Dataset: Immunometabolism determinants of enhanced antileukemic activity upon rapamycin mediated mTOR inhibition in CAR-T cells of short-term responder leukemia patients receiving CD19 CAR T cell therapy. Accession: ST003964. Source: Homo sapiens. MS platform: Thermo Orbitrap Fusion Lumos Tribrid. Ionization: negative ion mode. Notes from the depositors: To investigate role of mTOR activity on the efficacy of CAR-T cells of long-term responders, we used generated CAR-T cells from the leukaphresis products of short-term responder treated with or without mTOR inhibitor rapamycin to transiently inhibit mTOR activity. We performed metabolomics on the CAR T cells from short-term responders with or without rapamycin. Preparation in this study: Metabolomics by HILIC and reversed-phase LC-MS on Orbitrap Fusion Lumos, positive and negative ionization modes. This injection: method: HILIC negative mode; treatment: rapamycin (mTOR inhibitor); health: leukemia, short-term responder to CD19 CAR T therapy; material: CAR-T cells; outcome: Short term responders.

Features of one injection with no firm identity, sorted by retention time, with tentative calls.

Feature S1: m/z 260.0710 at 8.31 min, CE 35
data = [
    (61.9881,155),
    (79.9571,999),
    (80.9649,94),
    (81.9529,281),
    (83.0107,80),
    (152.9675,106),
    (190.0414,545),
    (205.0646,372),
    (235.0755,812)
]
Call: Ion formula C9H14N3O4S-; adduct and structure open. This scan alone may not settle the call. Estimated probability 0.98.
Fragment ions: m/z 80.9649 HO3S-; m/z 205.0646 C7H13N2O3S-

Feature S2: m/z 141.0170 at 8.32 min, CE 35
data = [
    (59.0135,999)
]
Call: Reads as salt cluster ion (C4H6O4Na-). Estimated probability 0.97.

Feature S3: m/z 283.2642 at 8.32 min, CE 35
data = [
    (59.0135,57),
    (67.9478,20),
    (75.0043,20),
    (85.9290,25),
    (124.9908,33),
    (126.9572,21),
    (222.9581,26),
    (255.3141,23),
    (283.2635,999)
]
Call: C18H35O2-; most likely C18H36O2 as [M-H]-. No structure assigned.
